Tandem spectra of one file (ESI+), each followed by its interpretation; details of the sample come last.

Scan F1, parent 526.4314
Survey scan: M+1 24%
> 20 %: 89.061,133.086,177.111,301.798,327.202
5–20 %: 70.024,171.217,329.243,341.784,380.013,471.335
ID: C27H60NO8+; most likely C27H56O8 as [M+NH4]+. No structure assigned. Class: Organooxygen compounds. This scan alone may not settle the call. Observed at 7.1 min. Energy setting: 40.
Chance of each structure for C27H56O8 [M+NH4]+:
- CCCCCCCCCCCCCOCCOCCOCCOCCOCCOCCOCCO (0.17)
- CCCCCCCCCCCC(C)OCCOCCOCCOCCOCCOCCOCCO (in silico) (0.09)
- none of these (0.74)
Fragment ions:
- 327.202 C14H31O8+

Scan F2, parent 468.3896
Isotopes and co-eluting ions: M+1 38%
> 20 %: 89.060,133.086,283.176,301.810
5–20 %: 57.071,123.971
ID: C24H54NO7+; most likely C24H50O7 as [M+NH4]+. No structure assigned. Observed at 7.1 min. Energy setting: 40.
Chance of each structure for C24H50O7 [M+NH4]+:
- Hexaethylene glycol monododecyl ether, CCCCCCCCCCCCOCCOCCOCCOCCOCCOCCO (0.14)
- CCCCCCCCCCC(C)OCCOCCOCCOCCOCCOCCO (in silico) (0.10)
- CC(C)CC(C)CC(CC(C)C)OCCOCCOCCOCCOCCOCCO (0.05)
- none of these (0.71)
Fragment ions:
- 283.176 C12H27O7+
- 57.071 C4H9+

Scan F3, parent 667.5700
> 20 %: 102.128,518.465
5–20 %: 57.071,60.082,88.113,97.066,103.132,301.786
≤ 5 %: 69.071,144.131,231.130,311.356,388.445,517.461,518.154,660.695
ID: Fragments with one fitting formula: 102.128 C6H16N+, 97.066 C6H9O+, 88.113 C5H14N+. No formula scored well. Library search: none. The spectrum may be mixed. Observed at 7.1 min. Energy setting: 40.

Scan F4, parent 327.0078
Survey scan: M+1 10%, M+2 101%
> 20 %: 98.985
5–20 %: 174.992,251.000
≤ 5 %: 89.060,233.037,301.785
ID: Tentative composition C9H19Cl3O4P+. Observed at 7.1 min. Energy setting: 40.

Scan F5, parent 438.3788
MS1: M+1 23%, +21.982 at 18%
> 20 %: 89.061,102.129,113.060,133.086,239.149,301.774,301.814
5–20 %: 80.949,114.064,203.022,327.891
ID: Tentative composition C23H52NO6+. Class: Organooxygen compounds. Observed at 7.1 min. Energy setting: 40.
Fragment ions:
- 239.149 C10H23O6+
- 113.060 C6H9O2+

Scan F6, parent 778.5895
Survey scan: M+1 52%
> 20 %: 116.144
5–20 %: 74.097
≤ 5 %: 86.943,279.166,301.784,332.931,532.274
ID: Fragments with one fitting formula: 116.144 C7H18N+, 74.097 C4H12N+. No formula scored well. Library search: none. Observed at 7.1 min. Energy setting: 40.

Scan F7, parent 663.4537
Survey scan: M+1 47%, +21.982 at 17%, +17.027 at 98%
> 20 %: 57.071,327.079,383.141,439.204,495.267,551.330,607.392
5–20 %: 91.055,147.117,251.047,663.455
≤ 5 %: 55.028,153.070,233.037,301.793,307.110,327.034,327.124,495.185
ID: Fragments with one fitting formula: 91.055 C7H7+, 57.071 C4H9+. No formula scored well. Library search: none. Observed at 7.1 min. Energy setting: 40.

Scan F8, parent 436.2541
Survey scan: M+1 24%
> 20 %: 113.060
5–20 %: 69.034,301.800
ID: C20H38NO9+; most likely C20H34O9 as [M+NH4]+. No structure assigned. Class: Carboxylic acids and derivatives. Observed at 7.1 min. Energy setting: 40.
Chance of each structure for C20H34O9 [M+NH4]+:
- C=C(C)C(=O)OCCOCCOCCOCCOCCOCCOC(=O)C(=C)C (0.56)
- none of these (0.44)
Fragment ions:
- 113.060 C6H9O2+
- 69.034 C4H5O+

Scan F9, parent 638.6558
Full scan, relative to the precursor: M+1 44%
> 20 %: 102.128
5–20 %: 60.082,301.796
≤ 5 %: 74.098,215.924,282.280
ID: Fragments with one fitting formula: 102.128 C6H16N+. Ranked ion formulas (unconfirmed): C40H84N3O2+, score 0.20. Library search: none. Observed at 7.1 min. Energy setting: 40.

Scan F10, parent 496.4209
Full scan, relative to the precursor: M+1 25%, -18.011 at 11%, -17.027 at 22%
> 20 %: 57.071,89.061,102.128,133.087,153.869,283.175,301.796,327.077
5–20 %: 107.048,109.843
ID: Composition C26H58NO7+; not identified further. This scan alone may not settle the call. Observed at 7.1 min. Energy setting: 40.

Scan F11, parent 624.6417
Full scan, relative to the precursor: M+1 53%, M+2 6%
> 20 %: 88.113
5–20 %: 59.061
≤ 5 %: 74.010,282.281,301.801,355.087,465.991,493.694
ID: Fragments with one fitting formula: 88.113 C5H14N+, 59.061 C2H7N2+. Ranked ion formulas (unconfirmed): C44H82N+, score 0.17. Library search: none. Observed at 7.1 min. Energy setting: 40.

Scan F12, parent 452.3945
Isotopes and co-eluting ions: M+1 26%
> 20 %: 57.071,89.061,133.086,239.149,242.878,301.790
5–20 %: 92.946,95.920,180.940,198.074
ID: Composition C24H54NO6+; not identified further. This scan alone may not settle the call. Observed at 7.2 min. Energy setting: 40.

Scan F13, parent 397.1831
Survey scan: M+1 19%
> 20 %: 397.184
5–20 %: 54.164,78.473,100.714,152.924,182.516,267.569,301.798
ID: Composition C18H30NaO8+; not identified further. This ion alone may not settle the call. Observed at 7.2 min. Energy setting: 40.

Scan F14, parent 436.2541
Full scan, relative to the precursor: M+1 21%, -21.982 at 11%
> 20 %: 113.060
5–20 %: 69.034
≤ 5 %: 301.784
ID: C20H38NO9+; most likely C20H34O9 as [M+NH4]+. No structure assigned. Class: Carboxylic acids and derivatives. Observed at 7.3 min. Energy setting: 40.
Chance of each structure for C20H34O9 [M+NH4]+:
- C=C(C)C(=O)OCCOCCOCCOCCOCCOCCOC(=O)C(=C)C (0.57)
- none of these (0.43)
Fragment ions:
- 113.060 C6H9O2+
- 69.034 C4H5O+

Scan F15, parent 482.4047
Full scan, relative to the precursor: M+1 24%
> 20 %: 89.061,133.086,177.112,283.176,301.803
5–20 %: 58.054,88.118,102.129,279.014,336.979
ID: C25H56NO7+; most likely C25H52O7 as [M+NH4]+. No structure assigned. Observed at 7.3 min. Energy setting: 40.

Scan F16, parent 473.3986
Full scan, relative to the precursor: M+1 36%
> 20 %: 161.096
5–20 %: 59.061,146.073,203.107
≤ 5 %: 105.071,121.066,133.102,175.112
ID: Tentative composition C31H53O3+. Observed at 7.3 min. Energy setting: 40.
Fragment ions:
- 161.096 C11H13O+
- 133.102 C10H13+
- 105.071 C8H9+

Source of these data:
MS platform: Thermo Q Exactive HF hybrid Orbitrap
Sample metadata: run type: blank
Data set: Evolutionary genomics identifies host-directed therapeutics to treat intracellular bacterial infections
